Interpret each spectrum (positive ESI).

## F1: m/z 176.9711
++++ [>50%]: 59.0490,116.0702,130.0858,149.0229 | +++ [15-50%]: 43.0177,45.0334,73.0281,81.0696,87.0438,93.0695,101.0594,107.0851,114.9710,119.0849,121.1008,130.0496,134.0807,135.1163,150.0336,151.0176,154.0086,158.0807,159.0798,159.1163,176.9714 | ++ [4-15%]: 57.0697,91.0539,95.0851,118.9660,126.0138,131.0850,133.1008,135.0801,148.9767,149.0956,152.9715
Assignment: Losses from the precursor: CO to 148.9767. RT = 11.9 min

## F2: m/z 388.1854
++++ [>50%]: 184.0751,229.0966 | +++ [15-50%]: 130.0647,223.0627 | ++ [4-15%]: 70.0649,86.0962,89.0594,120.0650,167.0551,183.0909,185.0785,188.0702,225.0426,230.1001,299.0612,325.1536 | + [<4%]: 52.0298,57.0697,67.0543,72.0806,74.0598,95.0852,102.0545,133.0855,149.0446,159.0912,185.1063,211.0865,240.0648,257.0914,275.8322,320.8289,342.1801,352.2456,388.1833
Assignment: By mass alone: 130.0647 C9H8N+, 120.0650 C4H10NO3+, 89.0594 C4H9O2+, 70.0649 C4H8N+. Often a marker: 130.0647 (indole methylene); isomers are possible. RT = 12.0 min

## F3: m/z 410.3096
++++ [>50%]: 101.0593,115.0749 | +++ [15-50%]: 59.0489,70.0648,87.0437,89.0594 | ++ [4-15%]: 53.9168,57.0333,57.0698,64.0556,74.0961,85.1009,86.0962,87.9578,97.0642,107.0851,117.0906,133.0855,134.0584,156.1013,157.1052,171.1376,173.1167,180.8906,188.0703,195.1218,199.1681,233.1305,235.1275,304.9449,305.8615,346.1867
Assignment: Tentative composition C20H44NO7+. (p = 0.55). RT = 12.0 min.
Peak formulas, by exact mass: 199.1681 = C12H23O2+; 195.1218 = C8H19O5+; 173.1167 = C9H17O3+; 171.1376 = C10H19O2+; 156.1013 = C8H14NO2+; 133.0855 = C6H13O3+; 117.0906 = C6H13O2+; 115.0749 = C6H11O2+; 107.0851 = C8H11+; 101.0593 = C5H9O2+; 97.0642 = C6H9O+; 89.0594 = C4H9O2+; 87.0437 = C4H7O2+; 85.1009 = C6H13+; 59.0489 = C3H7O+; 57.0698 = C4H9+; 57.0333 = C3H5O+

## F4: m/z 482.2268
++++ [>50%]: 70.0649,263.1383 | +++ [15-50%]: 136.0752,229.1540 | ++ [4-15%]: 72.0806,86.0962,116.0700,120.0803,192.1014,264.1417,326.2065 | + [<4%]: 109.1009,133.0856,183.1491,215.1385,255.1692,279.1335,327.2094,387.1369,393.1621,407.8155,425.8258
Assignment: By mass alone: 136.0752 C8H10NO+, 120.0803 C8H10N+, 116.0700 C5H10NO2+, 86.0962 C5H12N+, 72.0806 C4H10N+, 70.0649 C4H8N+. Often a marker: 136.0752 (tyrosine immonium), 70.0649 (proline immonium); isomers are possible. Candidate ion formulas, none certain: C26H32N3O6+ (score 0.49, explains 84%). RT = 12.0 min

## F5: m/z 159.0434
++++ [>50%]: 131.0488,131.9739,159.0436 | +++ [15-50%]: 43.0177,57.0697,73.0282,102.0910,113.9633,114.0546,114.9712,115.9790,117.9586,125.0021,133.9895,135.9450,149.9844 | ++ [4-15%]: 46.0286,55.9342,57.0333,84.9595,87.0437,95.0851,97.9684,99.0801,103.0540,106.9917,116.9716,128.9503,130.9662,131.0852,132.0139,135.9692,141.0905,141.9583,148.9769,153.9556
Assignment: Tentative composition C10H7O2+. RT = 12.0 min

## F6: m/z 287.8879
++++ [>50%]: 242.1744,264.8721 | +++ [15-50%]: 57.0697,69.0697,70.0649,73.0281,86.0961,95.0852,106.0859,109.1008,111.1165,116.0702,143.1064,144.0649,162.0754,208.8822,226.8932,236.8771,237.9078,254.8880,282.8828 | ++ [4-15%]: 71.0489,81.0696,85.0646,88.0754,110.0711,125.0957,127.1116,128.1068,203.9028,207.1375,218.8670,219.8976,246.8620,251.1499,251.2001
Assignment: By mass alone: 86.0961 C5H12N+, 85.0646 C5H9O+, 81.0696 C6H9+, 73.0281 C3H5O2+, 71.0489 C4H7O+, 70.0649 C4H8N+, 69.0697 C5H9+, 57.0697 C4H9+. Often a marker: 86.0961 (leucine or isoleucine immonium), 70.0649 (proline immonium); isomers are possible. RT = 12.1 min

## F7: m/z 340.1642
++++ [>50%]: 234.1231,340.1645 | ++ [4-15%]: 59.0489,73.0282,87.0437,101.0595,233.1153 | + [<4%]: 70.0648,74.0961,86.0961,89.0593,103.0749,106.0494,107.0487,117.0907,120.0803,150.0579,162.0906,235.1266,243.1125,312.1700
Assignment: Likely formula C19H21N3O3 ([M+H]+, ion C19H22N3O3+). (p = 0.78). RT = 12.1 min.
Peak formulas, by exact mass: 340.1645 = C19H22N3O3+ (precursor); 312.1700 = C18H22N3O2+ (loss of CO); 234.1231 = C12H16N3O2+ (loss of C7H6O); 233.1153 = C12H15N3O2+•; 107.0487 = C7H7O+; 101.0595 = C5H9O2+; 87.0437 = C4H7O2+; 73.0282 = C3H5O2+; 59.0489 = C3H7O+

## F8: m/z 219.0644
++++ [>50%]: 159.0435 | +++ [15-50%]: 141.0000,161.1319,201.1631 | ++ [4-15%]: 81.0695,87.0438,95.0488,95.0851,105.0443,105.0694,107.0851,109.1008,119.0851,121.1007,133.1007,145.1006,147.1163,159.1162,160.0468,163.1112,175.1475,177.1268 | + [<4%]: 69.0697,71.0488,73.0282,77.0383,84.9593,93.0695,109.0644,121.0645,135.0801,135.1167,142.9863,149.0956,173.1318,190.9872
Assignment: Tentative composition C12H11O4+. (p = 0.52). RT = 12.1 min.
Peak formulas, by exact mass: 159.0435 = C10H7O2+ (loss of C2H4O2); 119.0851 = C9H11+ (loss of C3O4); 105.0694 = C8H9+ (loss of C4H2O4); 95.0488 = C6H7O+ (loss of C6H4O3); 87.0438 = C4H7O2+ (loss of C8H4O2)

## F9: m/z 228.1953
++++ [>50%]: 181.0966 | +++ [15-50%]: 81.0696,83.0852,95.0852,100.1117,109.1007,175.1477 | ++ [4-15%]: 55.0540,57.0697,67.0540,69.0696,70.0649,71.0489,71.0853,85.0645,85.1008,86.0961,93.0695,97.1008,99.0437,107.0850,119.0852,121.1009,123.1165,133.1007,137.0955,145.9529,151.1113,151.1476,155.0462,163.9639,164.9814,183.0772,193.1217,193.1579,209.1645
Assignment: Ion formula C13H26NO2+; adduct and structure open. (p = 1.00). RT = 12.1 min.
Peak formulas, by exact mass: 193.1579 = C13H21O+ (loss of H2O + NH3); 175.1477 = C13H19+ (loss of 2 H2O + NH3); 151.1476 = C11H19+ (loss of C2H7NO2); 151.1113 = C10H15O+ (loss of C3H11NO); 133.1007 = C10H13+ (loss of C3H13NO2); 123.1165 = C9H15+ (loss of C4H11NO2); 121.1009 = C9H13+ (loss of C4H13NO2); 119.0852 = C9H11+ (loss of C4H15NO2); 109.1007 = C8H13+ (loss of C5H13NO2); 107.0850 = C8H11+ (loss of C5H15NO2); 99.0437 = C5H7O2+ (loss of C8H19N); 97.1008 = C7H13+ (loss of C6H13NO2); 95.0852 = C7H11+ (loss of C6H15NO2); 93.0695 = C7H9+ (loss of C6H17NO2); 85.1008 = C6H13+ (loss of C7H13NO2); 85.0645 = C5H9O+ (loss of C8H17NO); 83.0852 = C6H11+ (loss of C7H15NO2); 81.0696 = C6H9+ (loss of C7H17NO2); 71.0853 = C5H11+ (loss of C8H15NO2); 71.0489 = C4H7O+ (loss of C9H19NO); 69.0696 = C5H9+ (loss of C8H17NO2); 67.0540 = C5H7+ (loss of C8H19NO2); 57.0697 = C4H9+ (loss of C9H17NO2); 55.0540 = C4H7+ (loss of C9H19NO2)

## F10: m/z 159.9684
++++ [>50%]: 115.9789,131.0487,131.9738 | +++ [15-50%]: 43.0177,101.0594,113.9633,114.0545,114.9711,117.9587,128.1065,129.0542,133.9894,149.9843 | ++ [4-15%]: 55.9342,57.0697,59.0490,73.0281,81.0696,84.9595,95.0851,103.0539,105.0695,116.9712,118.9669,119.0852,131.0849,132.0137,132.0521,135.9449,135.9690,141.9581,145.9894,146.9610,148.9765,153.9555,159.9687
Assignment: Reads as iron adduct ion (FeC3H6NO3+). (p = 0.97). RT = 12.1 min

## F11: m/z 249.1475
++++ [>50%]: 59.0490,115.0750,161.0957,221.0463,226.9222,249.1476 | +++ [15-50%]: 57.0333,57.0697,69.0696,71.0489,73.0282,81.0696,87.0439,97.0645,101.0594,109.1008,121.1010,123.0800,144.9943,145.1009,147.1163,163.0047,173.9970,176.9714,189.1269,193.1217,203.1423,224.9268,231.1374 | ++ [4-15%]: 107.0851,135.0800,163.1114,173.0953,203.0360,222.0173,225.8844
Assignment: Likely formula C15H20O3 ([M+H]+, ion C15H21O3+). (p = 0.89). RT = 12.1 min.
Peak formulas, by exact mass: 249.1476 = C15H21O3+ (precursor); 231.1374 = C15H19O2+ (loss of H2O); 203.1423 = C14H19O+ (loss of CH2O2); 193.1217 = C12H17O2+ (loss of C3H4O); 189.1269 = C13H17O+ (loss of C2H4O2); 173.0953 = C12H13O+ (loss of C3H8O2); 163.1114 = C11H15O+ (loss of C4H6O2); 161.0957 = C11H13O+ (loss of C4H8O2); 147.1163 = C11H15+ (loss of C4H6O3); 145.1009 = C11H13+ (loss of C4H8O3); 135.0800 = C9H11O+ (loss of C6H10O2); 123.0800 = C8H11O+ (loss of C7H10O2); 121.1010 = C9H13+ (loss of C6H8O3); 115.0750 = C6H11O2+ (loss of C9H10O); 109.1008 = C8H13+ (loss of C7H8O3); 107.0851 = C8H11+ (loss of C7H10O3); 101.0594 = C5H9O2+ (loss of C10H12O); 97.0645 = C6H9O+ (loss of C9H12O2); 87.0439 = C4H7O2+ (loss of C11H14O); 81.0696 = C6H9+ (loss of C9H12O3); 73.0282 = C3H5O2+ (loss of C12H16O); 71.0489 = C4H7O+ (loss of C11H14O2); 69.0696 = C5H9+ (loss of C10H12O3); 59.0490 = C3H7O+ (loss of C12H14O2); 57.0697 = C4H9+ (loss of C11H12O3); 57.0333 = C3H5O+ (loss of C12H16O2)

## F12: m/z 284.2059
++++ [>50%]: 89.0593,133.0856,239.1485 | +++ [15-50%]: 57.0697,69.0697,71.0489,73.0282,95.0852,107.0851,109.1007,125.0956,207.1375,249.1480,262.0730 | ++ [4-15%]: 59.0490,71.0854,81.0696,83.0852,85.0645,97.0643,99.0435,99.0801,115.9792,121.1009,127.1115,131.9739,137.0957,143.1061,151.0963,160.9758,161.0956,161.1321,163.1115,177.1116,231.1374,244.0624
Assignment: Losses from the precursor: C2H7N to 239.1485. By mass alone: 151.0963 C6H15O4+, 127.1115 C8H15O+, 121.1009 C9H13+, 95.0852 C7H11+, 85.0645 C5H9O+, 83.0852 C6H11+, 81.0696 C6H9+, 73.0282 C3H5O2+, 71.0854 C5H11+, 71.0489 C4H7O+, 69.0697 C5H9+, 59.0490 C3H7O+, 57.0697 C4H9+. RT = 12.2 min

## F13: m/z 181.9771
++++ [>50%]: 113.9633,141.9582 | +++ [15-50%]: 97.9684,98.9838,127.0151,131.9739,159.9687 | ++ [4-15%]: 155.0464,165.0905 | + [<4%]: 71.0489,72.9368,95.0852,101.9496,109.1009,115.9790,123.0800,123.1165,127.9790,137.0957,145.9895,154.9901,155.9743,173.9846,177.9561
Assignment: Reads as inorganic or metal-containing ion. (p = 0.80). RT = 12.2 min

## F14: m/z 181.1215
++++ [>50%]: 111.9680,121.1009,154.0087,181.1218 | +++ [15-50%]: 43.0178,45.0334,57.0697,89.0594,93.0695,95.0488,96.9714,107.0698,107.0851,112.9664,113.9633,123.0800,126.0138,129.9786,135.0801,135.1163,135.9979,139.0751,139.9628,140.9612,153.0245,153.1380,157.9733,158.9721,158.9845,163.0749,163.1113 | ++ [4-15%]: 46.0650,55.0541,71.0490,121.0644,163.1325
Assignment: Likely formula C11H16O2 ([M+H]+, ion C11H17O2+). RT = 12.2 min

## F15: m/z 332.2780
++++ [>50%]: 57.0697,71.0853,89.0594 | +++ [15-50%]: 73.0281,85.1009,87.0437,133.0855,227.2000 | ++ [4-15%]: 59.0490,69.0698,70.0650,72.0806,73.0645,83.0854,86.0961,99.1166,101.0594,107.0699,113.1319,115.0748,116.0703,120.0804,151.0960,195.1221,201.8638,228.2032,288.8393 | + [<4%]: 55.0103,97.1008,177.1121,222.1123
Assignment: Tentative composition C18H38NO4+. Another ion of the same compound would help confirm this. (p = 0.68). RT = 12.2 min.
Peak formulas, by exact mass: 227.2000 = C14H27O2+ (loss of C4H11NO2); 151.0960 = C6H15O4+ (loss of C12H23N); 120.0804 = C8H10N+; 116.0703 = C5H10NO2+; 115.0748 = C6H11O2+; 113.1319 = C8H17+; 107.0699 = C4H11O3+; 101.0594 = C5H9O2+; 99.1166 = C7H15+; 87.0437 = C4H7O2+; 86.0961 = C5H12N+; 85.1009 = C6H13+; 83.0854 = C6H11+; 73.0645 = C4H9O+; 73.0281 = C3H5O2+; 72.0806 = C4H10N+; 71.0853 = C5H11+; 70.0650 = C4H8N+; 69.0698 = C5H9+; 59.0490 = C3H7O+; 57.0697 = C4H9+

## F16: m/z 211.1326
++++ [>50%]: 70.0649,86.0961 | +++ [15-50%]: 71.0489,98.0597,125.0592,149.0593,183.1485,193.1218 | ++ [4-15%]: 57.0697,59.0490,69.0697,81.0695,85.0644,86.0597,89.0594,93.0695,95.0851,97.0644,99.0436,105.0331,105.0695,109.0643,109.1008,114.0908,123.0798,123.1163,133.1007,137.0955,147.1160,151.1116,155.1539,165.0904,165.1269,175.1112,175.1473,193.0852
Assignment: Losses from the precursor: H2O to 193.1218, 2 H2O to 175.1112. By mass alone: 165.1269 C11H17O+, 165.0904 C10H13O2+, 151.1116 C10H15O+, 147.1160 C11H15+, 137.0955 C9H13O+, 133.1007 C10H13+, 125.0592 C7H9O2+, 123.1163 C9H15+, 123.0798 C8H11O+, 109.1008 C8H13+, 109.0643 C7H9O+, 105.0695 C8H9+, 99.0436 C5H7O2+, 97.0644 C6H9O+, 95.0851 C7H11+, 93.0695 C7H9+, 89.0594 C4H9O2+, 86.0961 C5H12N+, 85.0644 C5H9O+, 81.0695 C6H9+, 71.0489 C4H7O+, 69.0697 C5H9+, 59.0490 C3H7O+, 57.0697 C4H9+. Often a marker: 86.0961 (leucine or isoleucine immonium); isomers are possible. RT = 12.2 min

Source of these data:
Sample origin: Archangium primigenium
Instrument: Orbitrap Fusion
Method: Orbitrap Fusion
Study: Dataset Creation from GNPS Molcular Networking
